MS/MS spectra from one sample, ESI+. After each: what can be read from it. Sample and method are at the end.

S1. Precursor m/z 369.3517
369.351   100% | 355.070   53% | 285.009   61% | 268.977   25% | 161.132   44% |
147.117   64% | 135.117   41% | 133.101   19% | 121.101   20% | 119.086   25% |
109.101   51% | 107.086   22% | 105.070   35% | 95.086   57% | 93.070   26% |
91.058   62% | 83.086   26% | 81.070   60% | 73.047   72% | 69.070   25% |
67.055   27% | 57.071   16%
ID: Composition C27H45+; not identified further. Class: Steroids and steroid derivatives. This scan alone may not settle the call. Estimated probability 0.98. RT = 0.0 min.
Candidates, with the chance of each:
- Cholestan-3-One, CC(C)CCCC(C)C1CCC2C3CCC4CC(=O)CCC4(C)C3CCC12C as [M+H-H2O]+ 0.16
- 5-beta-cholestan-3-beta,6-beta-diol, CC(C)CCCC(C)C1CCC2C3CC(O)C4CC(O)CCC4(C)C3CCC12C as [M+H-2H2O]+ 0.06
- 5beta-cholestane-3alpha,7alpha-diol, CC(C)CCCC(C)C1CCC2C3C(O)CC4CC(O)CCC4(C)C3CCC12C as [M+H-2H2O]+ 0.06
- 5alpha-Hydroxycholesterol, CC(C)CCCC(C)C1CCC2C3CCC4(O)CC(O)CCC4(C)C3CCC12C as [M+H-2H2O]+ 0.05
- CC(C)CCCC(C)C1CCC2C3CCC4CC(O)CC(O)C4(C)C3CCC12C as [M+H-2H2O]+ 0.05
- not listed 0.62
Annotated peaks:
- 57.071 = C4H9+
- 67.055 = C5H7+
- 69.070 = C5H9+
- 81.070 = C6H9+
- 83.086 = C6H11+
- 93.070 = C7H9+
- 95.086 = C7H11+
- 105.070 = C8H9+
- 107.086 = C8H11+
- 109.101 = C8H13+
- 119.086 = C9H11+
- 121.101 = C9H13+
- 133.101 = C10H13+
- 135.117 = C10H15+
- 147.117 = C11H15+
- 161.132 = C12H17+
- 369.351 = C27H45+ precursor

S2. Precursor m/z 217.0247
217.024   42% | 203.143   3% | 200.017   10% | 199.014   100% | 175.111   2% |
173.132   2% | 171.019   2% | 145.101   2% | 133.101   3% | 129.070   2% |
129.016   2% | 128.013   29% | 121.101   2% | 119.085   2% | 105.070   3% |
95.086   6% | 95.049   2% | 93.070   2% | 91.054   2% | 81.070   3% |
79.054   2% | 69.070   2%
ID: Reads as inorganic or metal-containing ion. This scan alone may not settle the call. Estimated probability 0.78. RT = 0.1 min

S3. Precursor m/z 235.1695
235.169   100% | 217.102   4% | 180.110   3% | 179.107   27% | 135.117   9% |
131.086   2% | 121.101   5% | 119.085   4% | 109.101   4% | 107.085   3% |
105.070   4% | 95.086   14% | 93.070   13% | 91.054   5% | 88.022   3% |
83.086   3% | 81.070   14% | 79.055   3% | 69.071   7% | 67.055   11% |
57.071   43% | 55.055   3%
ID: Likely 3,5-Ditert-butyl-4-hydroxybenzaldehyde, CC(C)(C)c1cc(C=O)cc(C(C)(C)C)c1O (C15H22O2, [M+H]+). Estimated probability 0.76. RT = 0.1 min.
Candidates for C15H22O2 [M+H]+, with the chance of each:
- 3,5-Ditert-butyl-4-hydroxybenzaldehyde, CC(C)(C)c1cc(C=O)cc(C(C)(C)C)c1O 0.76
- 3,5-Di-tert-butylsalicylaldehyde, CC(C)(C)c1cc(C=O)c(O)c(C(C)(C)C)c1 0.09
- not listed 0.15
Annotated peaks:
- 55.055 = C4H7+
- 57.071 = C4H9+
- 67.055 = C5H7+
- 69.071 = C5H9+
- 79.055 = C6H7+
- 81.070 = C6H9+
- 83.086 = C6H11+
- 91.054 = C7H7+ benzyl/tropylium
- 93.070 = C7H9+
- 95.086 = C7H11+
- 105.070 = C8H9+
- 107.085 = C8H11+
- 109.101 = C8H13+
- 119.085 = C9H11+
- 121.101 = C9H13+
- 131.086 = C10H11+
- 135.117 = C10H15+
- 179.107 = C11H15O2+
- 235.169 = C15H23O2+ precursor

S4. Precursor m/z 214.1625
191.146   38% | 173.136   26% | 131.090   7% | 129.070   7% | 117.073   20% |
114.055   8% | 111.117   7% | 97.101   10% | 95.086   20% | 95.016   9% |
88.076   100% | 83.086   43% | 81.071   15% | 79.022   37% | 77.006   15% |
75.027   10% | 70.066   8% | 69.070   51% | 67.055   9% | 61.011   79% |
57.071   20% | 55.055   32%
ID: Best ion formula, uncertain: C12H24NS+. This scan alone may not settle the call. Estimated probability 0.88. RT = 0.1 min.
Annotated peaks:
- 55.055 = C4H7+
- 57.071 = C4H9+
- 61.011 = C2H5S+
- 67.055 = C5H7+
- 69.070 = C5H9+
- 70.066 = C4H8N+
- 75.027 = C3H7S+
- 81.071 = C6H9+
- 83.086 = C6H11+
- 95.086 = C7H11+
- 97.101 = C7H13+
- 111.117 = C8H15+
- 117.073 = C6H13S+
- 131.090 = C7H15S+
- 173.136 = C10H21S+

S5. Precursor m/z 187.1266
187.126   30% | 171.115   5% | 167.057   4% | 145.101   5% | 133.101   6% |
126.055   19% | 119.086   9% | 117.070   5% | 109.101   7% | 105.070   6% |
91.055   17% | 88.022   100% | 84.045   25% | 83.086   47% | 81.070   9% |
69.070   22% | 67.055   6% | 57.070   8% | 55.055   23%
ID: Likely 3-cyclohexyl-1,1-dimethylthiourea, CN(C)C(=S)NC1CCCCC1 (C9H18N2S, [M+H]+). This scan alone may not settle the call. Estimated probability 0.73. RT = 0.1 min.
Candidates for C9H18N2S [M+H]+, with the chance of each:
- 3-cyclohexyl-1,1-dimethylthiourea, CN(C)C(=S)NC1CCCCC1 0.73
- not listed 0.27
Annotated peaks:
- 55.055 = C4H7+
- 57.070 = C4H9+
- 67.055 = C5H7+
- 69.070 = C5H9+
- 81.070 = C6H9+
- 83.086 = C6H11+
- 88.022 = C3H6NS+
- 91.055 = C7H7+
- 109.101 = C8H13+
- 187.126 = C9H19N2S+ precursor

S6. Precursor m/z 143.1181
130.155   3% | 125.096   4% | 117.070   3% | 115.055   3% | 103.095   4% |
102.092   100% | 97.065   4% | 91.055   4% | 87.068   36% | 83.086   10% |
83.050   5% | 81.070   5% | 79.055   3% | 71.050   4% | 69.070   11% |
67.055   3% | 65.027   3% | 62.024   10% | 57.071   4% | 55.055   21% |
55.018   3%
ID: Best ion formula, uncertain: C7H15N2O+. Estimated probability 0.90. RT = 0.1 min.
Annotated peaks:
- 55.055 = C4H7+
- 57.071 = C4H9+
- 69.070 = C5H9+
- 71.050 = C4H7O+
- 81.070 = C6H9+
- 83.050 = C5H7O+
- 83.086 = C6H11+
- 102.092 = C5H12NO+

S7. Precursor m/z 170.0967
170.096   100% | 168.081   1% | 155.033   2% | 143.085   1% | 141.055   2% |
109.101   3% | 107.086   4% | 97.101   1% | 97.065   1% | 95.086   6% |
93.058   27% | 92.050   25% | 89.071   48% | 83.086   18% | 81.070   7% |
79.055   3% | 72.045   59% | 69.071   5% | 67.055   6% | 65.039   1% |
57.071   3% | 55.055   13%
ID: Composition C12H12N+; not identified further. RT = 0.1 min

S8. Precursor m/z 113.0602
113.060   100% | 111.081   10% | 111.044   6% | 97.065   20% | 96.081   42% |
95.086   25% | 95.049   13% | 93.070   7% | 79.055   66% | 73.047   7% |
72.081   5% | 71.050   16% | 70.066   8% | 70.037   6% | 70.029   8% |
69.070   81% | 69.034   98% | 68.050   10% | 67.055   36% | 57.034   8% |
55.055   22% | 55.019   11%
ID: Best ion formula, uncertain: C6H9O2+. Estimated probability 0.89. RT = 0.1 min.
Annotated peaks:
- 55.019 = C3H3O+
- 55.055 = C4H7+
- 57.034 = C3H5O+
- 67.055 = C5H7+
- 69.034 = C4H5O+
- 69.070 = C5H9+
- 71.050 = C4H7O+
- 95.049 = C6H7O+
- 113.060 = C6H9O2+ precursor

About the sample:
Acquired on: Q Exactive Plus
Preparation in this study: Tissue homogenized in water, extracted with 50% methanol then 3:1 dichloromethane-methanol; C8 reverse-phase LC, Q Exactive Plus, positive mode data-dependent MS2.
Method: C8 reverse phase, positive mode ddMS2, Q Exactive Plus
Run type: pooled QC
Project: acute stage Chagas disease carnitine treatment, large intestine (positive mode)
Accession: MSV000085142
